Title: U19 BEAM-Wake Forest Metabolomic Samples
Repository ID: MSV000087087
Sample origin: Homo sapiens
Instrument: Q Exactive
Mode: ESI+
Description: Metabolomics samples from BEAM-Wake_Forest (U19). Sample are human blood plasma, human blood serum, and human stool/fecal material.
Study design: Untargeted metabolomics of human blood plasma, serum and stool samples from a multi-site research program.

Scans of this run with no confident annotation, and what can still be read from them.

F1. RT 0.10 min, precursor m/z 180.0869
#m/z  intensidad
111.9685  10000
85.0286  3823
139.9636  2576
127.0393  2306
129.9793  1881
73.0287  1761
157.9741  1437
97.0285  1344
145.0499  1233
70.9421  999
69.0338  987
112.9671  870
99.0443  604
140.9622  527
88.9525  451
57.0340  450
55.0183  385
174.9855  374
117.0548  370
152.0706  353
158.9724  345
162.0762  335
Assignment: Ion C6H14NO5+, likely [M+NH4]+ of C6H10O5; structure open. Some main peaks are unassigned, so the spectrum may be mixed.

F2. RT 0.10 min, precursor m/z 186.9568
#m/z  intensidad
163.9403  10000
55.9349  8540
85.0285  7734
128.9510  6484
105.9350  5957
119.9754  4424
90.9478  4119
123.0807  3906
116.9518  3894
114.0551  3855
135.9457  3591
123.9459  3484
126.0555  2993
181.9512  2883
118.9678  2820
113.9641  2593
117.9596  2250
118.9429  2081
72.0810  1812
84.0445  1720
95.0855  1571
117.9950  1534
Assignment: Likely inorganic or metal-containing ion.

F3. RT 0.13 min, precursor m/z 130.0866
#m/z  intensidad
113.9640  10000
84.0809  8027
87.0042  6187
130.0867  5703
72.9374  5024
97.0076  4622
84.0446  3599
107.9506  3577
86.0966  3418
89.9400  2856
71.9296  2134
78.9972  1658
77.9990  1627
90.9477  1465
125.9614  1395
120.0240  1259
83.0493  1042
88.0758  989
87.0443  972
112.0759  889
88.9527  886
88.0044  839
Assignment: Ion C6H12NO2+, likely [M+H]+ of C6H11NO2; structure open. Some main peaks are unassigned, so the spectrum may be mixed.

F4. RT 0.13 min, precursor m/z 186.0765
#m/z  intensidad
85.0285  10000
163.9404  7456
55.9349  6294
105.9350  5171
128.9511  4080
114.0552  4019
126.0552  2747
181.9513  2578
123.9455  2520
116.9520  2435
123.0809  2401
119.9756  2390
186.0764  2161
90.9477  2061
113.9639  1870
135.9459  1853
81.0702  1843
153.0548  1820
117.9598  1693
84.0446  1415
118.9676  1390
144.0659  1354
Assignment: Likely inorganic or metal-containing ion.

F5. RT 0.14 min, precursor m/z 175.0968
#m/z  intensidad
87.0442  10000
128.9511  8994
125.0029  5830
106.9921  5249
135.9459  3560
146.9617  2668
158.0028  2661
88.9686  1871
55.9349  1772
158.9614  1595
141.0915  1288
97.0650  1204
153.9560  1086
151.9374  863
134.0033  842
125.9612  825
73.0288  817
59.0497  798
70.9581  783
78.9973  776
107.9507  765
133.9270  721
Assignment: Tentative composition C8H15O4+. The call may need more than this one scan. Some main peaks are unassigned, so the spectrum may be mixed.

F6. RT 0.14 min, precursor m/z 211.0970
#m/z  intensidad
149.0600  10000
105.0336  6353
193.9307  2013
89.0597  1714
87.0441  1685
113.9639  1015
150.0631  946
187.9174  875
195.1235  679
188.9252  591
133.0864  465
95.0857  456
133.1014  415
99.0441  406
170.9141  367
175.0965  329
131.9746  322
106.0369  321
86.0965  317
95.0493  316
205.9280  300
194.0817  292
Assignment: Tentatively 2-(2-Hydroxyethoxy)ethyl benzoate, O=C(OCCOCCO)c1ccccc1 or a related isomer (C11H14O4, [M+H]+). Class: Benzene and substituted derivatives.
Candidates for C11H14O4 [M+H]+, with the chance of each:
  0.43 2-(2-Hydroxyethoxy)ethyl benzoate, O=C(OCCOCCO)c1ccccc1
  0.57 not listed
Assigned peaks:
  149.0600 C9H9O2+
  133.1014 C10H13+
  105.0336 C7H5O+
  99.0441 C5H7O2+
  95.0857 C7H11+
  89.0597 C4H9O2+
  87.0441 C4H7O2+

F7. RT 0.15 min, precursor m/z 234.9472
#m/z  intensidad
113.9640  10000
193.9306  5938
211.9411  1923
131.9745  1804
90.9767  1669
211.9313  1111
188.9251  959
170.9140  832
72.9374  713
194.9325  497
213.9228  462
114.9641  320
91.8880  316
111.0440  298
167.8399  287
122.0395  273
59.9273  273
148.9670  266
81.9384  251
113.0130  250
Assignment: Likely inorganic or metal-containing ion.

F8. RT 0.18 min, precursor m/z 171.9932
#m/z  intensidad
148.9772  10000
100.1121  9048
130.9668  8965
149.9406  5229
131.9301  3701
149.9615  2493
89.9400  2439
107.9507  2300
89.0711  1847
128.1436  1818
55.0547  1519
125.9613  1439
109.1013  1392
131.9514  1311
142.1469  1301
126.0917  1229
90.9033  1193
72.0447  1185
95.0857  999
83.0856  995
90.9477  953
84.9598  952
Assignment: Likely inorganic or metal-containing ion.

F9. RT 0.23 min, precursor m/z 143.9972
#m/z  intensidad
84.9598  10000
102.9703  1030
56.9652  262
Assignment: Likely inorganic or metal-containing ion.

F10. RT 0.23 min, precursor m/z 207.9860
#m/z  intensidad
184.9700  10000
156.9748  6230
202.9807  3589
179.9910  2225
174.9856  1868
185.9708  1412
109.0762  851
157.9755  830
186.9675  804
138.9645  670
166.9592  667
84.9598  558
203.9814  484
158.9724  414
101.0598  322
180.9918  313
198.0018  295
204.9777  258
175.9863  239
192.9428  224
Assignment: Likely inorganic or metal-containing ion.

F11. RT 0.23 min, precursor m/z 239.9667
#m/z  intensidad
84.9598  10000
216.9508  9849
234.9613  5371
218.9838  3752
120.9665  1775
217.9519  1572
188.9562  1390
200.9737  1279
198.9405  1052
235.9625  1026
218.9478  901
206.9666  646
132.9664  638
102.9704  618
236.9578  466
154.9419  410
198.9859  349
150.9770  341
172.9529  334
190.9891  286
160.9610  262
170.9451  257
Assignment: Likely inorganic or metal-containing ion.

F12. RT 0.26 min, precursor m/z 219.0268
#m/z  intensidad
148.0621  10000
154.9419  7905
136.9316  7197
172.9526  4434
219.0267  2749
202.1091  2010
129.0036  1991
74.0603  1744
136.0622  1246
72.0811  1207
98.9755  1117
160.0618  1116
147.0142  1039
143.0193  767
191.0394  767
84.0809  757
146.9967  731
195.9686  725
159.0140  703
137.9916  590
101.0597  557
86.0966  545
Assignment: Tentative composition C6H12KO6+. A better scan would help confirm this. Some main peaks are unassigned, so the spectrum may be mixed.

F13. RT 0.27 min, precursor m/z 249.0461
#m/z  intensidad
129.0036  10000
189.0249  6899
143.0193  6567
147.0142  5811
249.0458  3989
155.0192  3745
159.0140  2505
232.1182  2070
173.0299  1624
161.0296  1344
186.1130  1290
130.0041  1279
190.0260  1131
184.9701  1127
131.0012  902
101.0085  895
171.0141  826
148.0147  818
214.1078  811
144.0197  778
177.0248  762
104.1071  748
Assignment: Precursor loses C2H4O2 to 189.0249. Formula: undetermined. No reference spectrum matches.

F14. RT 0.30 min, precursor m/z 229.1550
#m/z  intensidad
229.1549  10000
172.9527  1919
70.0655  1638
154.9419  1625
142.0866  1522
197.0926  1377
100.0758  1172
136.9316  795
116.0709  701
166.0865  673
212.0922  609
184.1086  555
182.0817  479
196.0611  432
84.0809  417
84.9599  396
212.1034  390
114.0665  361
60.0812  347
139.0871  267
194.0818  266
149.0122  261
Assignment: Ion formula C11H21N2O3+; adduct and structure open. A better scan would help confirm this.

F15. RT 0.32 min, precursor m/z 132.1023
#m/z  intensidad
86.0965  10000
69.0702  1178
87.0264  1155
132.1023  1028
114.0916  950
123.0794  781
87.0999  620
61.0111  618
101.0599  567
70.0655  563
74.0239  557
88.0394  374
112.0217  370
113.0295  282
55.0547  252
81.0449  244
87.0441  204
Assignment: Ion C6H14NO2+, likely [M+H]+ of C6H13NO2; structure open.
Candidates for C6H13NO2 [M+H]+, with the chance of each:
  0.13 Isoleucine, CCC(C)C(N)C(=O)O
  0.04 Norleucine, CCCCC(N)C(=O)O
  0.03 Leucine, CC(C)CC(N)C(=O)O
  0.80 not listed
Assigned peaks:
  132.1023 C6H14NO2+ precursor
  114.0916 C6H12NO+
  101.0599 C5H9O2+
  86.0965 C5H12N+
  74.0239 C2H4NO2+
  70.0655 C4H8N+
  69.0702 C5H9+

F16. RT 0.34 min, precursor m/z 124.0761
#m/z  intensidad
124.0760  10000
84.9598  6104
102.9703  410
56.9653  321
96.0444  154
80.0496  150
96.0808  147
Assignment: Ion formula C7H10NO+; adduct and structure open. A better scan would help confirm this.

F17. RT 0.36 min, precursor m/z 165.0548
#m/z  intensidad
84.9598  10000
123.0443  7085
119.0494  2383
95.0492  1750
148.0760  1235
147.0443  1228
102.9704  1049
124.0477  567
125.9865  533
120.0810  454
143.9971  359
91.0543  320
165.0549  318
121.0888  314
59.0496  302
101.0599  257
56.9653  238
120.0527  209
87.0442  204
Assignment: Ion formula C9H9O3+; adduct and structure open.
Assigned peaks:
  165.0549 C9H9O3+ precursor
  147.0443 C9H7O2+
  123.0443 C7H7O2+
  119.0494 C8H7O+
  95.0492 C6H7O+

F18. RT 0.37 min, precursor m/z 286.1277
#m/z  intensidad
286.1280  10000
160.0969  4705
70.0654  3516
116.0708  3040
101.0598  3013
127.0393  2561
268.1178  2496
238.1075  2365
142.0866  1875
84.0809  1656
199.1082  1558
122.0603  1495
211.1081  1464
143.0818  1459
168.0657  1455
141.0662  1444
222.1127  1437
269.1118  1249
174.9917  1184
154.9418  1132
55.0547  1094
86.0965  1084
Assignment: Tentative composition C13H20NO6+. A better scan would help confirm this.
Candidates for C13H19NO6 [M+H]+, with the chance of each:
  0.32 5-hydroxymethyl-2-furoylcarnitine, C[N+](C)(C)CC(CC(=O)[O-])OC(=O)c1ccc(CO)o1
  0.04 C=C(C(=C)C(=O)OC(CC(=O)[O-])C[N+](C)(C)C)C(=O)O
  0.64 not listed
Assigned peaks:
  286.1280 C13H20NO6+ precursor
  268.1178 C13H18NO5+
  238.1075 C12H16NO4+
  222.1127 C12H16NO3+
  168.0657 C8H10NO3+
  160.0969 C7H14NO3+
  142.0866 C7H12NO2+
  127.0393 C6H7O3+
  122.0603 C7H8NO+
  116.0708 C5H10NO2+
  101.0598 C5H9O2+
  86.0965 C5H12N+
  84.0809 C5H10N+
  70.0654 C4H8N+
  55.0547 C4H7+

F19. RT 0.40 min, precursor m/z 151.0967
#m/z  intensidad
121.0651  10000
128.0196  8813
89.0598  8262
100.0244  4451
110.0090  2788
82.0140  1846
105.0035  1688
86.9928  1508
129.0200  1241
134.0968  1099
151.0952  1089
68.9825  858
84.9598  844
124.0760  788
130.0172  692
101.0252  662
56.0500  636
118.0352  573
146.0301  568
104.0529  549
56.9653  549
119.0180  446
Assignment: Ion formula C6H15O4+; adduct and structure open. Some main peaks are unassigned, so the spectrum may be mixed.

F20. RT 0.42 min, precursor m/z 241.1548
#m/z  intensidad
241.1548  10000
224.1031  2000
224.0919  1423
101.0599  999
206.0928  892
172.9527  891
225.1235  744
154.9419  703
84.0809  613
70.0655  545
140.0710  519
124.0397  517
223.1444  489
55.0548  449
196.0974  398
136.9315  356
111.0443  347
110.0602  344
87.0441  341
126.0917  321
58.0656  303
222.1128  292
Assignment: Tentative composition C12H21N2O3+. A better scan would help confirm this.
Assigned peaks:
  241.1548 C12H21N2O3+ precursor
  225.1235 C11H17N2O3+
  223.1444 C12H19N2O2+
  196.0974 C10H14NO3+
  140.0710 C7H10NO2+
  126.0917 C7H12NO+
  124.0397 C6H6NO2+
  111.0443 C6H7O2+
  110.0602 C6H8NO+
  101.0599 C5H9O2+
  87.0441 C4H7O2+
  84.0809 C5H10N+
  70.0655 C4H8N+
  58.0656 C3H8N+
  55.0548 C4H7+

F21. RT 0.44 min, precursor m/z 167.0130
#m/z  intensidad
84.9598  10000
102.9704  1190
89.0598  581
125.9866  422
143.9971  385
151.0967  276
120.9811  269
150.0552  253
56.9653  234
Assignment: Likely inorganic or metal-containing ion.

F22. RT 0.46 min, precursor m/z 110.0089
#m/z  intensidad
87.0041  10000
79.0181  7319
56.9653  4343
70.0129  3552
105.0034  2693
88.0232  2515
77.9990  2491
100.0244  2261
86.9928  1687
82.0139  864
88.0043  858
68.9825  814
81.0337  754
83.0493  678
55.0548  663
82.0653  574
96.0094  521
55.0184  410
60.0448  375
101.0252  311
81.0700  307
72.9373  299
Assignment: Probably not a sample metabolite as such: magnesium adduct ion, MgC3H4NO2+.
